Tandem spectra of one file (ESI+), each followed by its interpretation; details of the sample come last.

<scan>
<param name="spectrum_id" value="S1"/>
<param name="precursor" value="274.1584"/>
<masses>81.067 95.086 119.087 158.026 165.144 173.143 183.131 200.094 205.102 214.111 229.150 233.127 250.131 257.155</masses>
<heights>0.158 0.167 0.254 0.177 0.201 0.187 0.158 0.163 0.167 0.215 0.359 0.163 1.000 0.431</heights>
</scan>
By mass alone: 119.087 C9H11+, 95.086 C7H11+. No formula scored well. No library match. tR 299 s.

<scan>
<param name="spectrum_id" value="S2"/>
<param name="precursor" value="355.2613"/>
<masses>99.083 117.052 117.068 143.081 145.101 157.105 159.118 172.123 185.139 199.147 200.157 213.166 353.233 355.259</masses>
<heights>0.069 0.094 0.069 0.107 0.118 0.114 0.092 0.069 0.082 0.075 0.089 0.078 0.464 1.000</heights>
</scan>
By mass alone: 159.118 C12H15+. No formula scored well. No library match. tR 300 s.

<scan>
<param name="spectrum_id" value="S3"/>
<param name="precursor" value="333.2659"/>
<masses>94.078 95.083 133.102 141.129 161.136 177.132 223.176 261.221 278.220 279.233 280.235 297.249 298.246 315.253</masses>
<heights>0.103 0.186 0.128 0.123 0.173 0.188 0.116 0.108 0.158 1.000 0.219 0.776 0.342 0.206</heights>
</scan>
The ion is C18H37O5+. A better scan would help confirm this. tR 300 s.

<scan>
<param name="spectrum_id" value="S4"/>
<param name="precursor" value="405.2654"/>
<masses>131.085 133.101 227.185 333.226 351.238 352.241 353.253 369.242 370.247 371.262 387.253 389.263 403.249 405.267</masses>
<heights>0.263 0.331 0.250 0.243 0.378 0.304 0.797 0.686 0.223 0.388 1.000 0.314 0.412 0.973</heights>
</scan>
Tentative composition C24H37O5+. tR 300 s.

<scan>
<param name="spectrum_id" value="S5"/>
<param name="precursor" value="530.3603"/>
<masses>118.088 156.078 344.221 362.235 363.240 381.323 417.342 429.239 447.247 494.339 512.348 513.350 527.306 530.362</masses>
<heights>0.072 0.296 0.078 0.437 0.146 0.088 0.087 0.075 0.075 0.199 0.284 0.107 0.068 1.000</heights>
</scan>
Tentative composition C30H48N3O5+. Confidence 0.65. tR 301 s.
Peak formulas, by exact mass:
- 530.362 = C30H48N3O5+ precursor
- 512.348 = C30H46N3O4+ (loss of H2O)
- 494.339 = C30H44N3O3+ (loss of 2 H2O)
- 429.239 = C24H33N2O5+
- 417.342 = C27H45O3+
- 362.235 = C21H32NO4+
- 156.078 = C6H10N3O2+
- 118.088 = C5H12NO2+

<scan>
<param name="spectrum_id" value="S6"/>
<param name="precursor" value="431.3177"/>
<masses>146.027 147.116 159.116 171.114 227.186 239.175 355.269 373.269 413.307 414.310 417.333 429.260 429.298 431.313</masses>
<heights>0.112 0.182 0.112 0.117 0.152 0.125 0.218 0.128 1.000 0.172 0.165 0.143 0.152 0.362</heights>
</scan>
Tentative composition C27H43O4+. tR 301 s.

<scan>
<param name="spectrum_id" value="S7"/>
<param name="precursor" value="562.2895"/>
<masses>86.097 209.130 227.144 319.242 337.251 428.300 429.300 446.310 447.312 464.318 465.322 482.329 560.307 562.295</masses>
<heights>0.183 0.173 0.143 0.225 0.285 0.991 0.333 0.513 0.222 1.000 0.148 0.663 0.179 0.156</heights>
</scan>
Tentative composition C27H48NO7S2+. Confidence 0.51. tR 302 s.
Peak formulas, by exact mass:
- 562.295 = C27H48NO7S2+ precursor
- 482.329 = C27H48NO4S+ (loss of SO3)
- 319.242 = C24H31+
- 227.144 = C16H19O+
- 86.097 = C5H12N+

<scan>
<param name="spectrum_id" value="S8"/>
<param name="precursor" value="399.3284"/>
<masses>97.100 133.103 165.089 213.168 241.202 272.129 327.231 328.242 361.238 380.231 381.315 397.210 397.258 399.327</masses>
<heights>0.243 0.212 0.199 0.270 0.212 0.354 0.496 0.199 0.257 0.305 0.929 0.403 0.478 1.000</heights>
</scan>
Tentative composition C27H43O2+. Much of the strong signal is not assigned to this ion. tR 303 s.

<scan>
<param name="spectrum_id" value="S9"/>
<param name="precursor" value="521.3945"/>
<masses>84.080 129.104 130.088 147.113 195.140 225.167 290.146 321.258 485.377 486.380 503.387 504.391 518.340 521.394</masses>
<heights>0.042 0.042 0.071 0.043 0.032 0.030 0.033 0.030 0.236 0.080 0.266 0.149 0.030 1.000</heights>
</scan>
The ion is C30H53N2O5+. A better scan would help confirm this. Confidence 0.95. tR 304 s.
Peak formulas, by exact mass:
- 521.394 = C30H53N2O5+ precursor
- 503.387 = C30H51N2O4+ (loss of H2O)
- 485.377 = C30H49N2O3+ (loss of 2 H2O)
- 321.258 = C19H33N2O2+
- 225.167 = C17H21+
- 195.140 = C12H19O2+
- 147.113 = C6H15N2O2+
- 130.088 = C6H12NO2+
- 129.104 = C6H13N2O+
- 84.080 = C5H10N+
Possible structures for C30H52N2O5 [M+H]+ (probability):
- Lys-CDCA, CC(CCC(=O)NC(CCCCN)C(=O)O)C1CCC2C3C(O)CC4CC(O)CCC4(C)C3CCC12C, p=8%
- CC(CCC(=O)NCCCCCC(=O)NO)C1CCC2C3C(O)CC4CC(O)CCC4(C)C3CCC12C, p=6%
- CC(CCC(=O)NCCCCC(N)C(=O)O)C1CCC2C3C(O)CC4CC(O)CCC4(C)C3CCC12C (in silico), p=3%
- other, p=83%

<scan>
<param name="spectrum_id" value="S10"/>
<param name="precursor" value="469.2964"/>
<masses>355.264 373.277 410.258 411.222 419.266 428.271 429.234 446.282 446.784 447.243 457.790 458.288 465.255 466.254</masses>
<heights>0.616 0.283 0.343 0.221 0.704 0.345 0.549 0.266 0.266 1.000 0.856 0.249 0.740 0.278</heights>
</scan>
No formula scored well. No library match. tR 306 s.

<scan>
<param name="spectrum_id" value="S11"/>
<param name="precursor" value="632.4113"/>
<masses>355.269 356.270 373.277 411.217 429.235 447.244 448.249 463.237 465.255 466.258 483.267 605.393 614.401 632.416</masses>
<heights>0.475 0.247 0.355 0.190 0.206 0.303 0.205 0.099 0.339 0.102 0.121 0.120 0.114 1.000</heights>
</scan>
Precursor loses H2O to 614.401. No formula scored well. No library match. tR 306 s.

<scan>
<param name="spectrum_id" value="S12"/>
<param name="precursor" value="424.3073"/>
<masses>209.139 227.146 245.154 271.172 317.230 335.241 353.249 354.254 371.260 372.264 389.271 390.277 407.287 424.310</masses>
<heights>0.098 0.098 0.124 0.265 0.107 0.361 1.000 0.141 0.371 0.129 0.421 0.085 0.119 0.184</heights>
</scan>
Tentatively 7-Ketodeoxycholic acid, CC(CCC(=O)O)C1CCC2C3C(=O)CC4CC(O)CCC4(C)C3CC(O)C12C (C24H38O5, [M+NH4]+). Confidence 0.64. tR 313 s.
Peak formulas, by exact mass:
- 424.310 = C24H42NO5+ precursor
- 389.271 = C24H37O4+ (loss of H2O + NH3)
- 371.260 = C24H35O3+ (loss of 2 H2O + NH3)
- 353.249 = C24H33O2+ (loss of H9NO3)
- 335.241 = C24H31O+ (loss of H11NO4)
- 227.146 = C16H19O+
- 209.139 = C9H21O5+
Possible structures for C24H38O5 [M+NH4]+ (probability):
- 7-Ketodeoxycholic acid, CC(CCC(=O)O)C1CCC2C3C(=O)CC4CC(O)CCC4(C)C3CC(O)C12C, p=64%
- other, p=36%

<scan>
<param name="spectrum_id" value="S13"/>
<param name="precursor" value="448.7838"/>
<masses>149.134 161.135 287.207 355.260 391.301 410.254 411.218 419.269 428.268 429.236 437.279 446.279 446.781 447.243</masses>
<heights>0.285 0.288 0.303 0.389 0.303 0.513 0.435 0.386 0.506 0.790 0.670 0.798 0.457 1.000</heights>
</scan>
By mass alone: 149.134 C11H17+. No formula scored well. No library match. tR 322 s.

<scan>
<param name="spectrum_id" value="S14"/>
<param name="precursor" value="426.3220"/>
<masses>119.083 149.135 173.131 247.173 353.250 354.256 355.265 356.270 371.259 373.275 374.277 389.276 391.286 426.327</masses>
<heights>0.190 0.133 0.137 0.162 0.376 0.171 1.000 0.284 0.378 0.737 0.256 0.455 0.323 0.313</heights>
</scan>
Likely cholic acid, CC(CCC(=O)O)C1CCC2C3C(O)CC4CC(O)CCC4(C)C3CC(O)C12C or a close isomer (C24H40O5, [M+NH4]+). Likely class: Steroids and steroid derivatives. Confidence 0.75. tR 323 s.
Peak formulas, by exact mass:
- 426.327 = C24H44NO5+ precursor
- 391.286 = C24H39O4+ (loss of H2O + NH3)
- 373.275 = C24H37O3+ (loss of 2 H2O + NH3)
- 355.265 = C24H35O2+ (loss of H9NO3)
- 149.135 = C11H17+
Possible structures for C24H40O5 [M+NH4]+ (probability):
- cholic acid, CC(CCC(=O)O)C1CCC2C3C(O)CC4CC(O)CCC4(C)C3CC(O)C12C, p=14%
- Muricholic acid, CC(CCC(=O)O)C1CCC2C3C(O)C(O)C4CC(O)CCC4(C)C3CCC12C, p=6%
- 1,3,12-Trihydroxycholan-24-oic acid, CC(CCC(=O)O)C1CCC2C3CCC4CC(O)CC(O)C4(C)C3CC(O)C12C, p=4%
- other, p=76%

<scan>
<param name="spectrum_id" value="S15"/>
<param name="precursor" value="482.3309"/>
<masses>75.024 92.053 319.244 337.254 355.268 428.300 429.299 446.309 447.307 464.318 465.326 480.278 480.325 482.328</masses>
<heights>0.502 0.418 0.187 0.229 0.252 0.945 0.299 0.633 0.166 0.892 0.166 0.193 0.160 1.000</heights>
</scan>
[M+H]+ of C27H47NO4S; a weak lead is CSCCNC(=O)CCC(C)C1CCC2C3C(O)CC4CC(O)CCC4(C)C3CC(O)C12C or something close to it. Likely class: Steroids and steroid derivatives. A better scan would help confirm this. Confidence 0.51. tR 323 s.
Peak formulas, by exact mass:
- 482.328 = C27H48NO4S+ precursor
- 464.318 = C27H46NO3S+ (loss of H2O)
- 446.309 = C27H44NO2S+ (loss of 2 H2O)
- 428.300 = C27H42NOS+ (loss of 3 H2O)
- 337.254 = C24H33O+
- 319.244 = C24H31+
- 92.053 = C3H10NS+
Possible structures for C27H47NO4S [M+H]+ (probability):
- CSCCNC(=O)CCC(C)C1CCC2C3C(O)CC4CC(O)CCC4(C)C3CC(O)C12C, p=33%
- CSCCNC(=O)CCC(C)C1CCC2C3C(O)C(O)C4CC(O)CCC4(C)C3CCC12C, p=10%
- other, p=57%

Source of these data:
Organism: Mus musculus
Mass spectrometer: maXis
Study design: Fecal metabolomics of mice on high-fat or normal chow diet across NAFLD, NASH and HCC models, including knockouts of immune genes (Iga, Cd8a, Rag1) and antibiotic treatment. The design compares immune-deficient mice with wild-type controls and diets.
Health: obese, CD8KO
Method: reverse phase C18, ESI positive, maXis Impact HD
Genotype: Cd8a knockout
Strain: C57Bl/6
Time: 11 months
Material: feces
Treatment: high-fat diet
Extract: ethanol-water (9:1)
Antibiotics: none
Project: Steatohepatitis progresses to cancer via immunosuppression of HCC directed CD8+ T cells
Tags: Steatohepatitis, cancer, immunosuppression, NASH, NAFLD, HCC
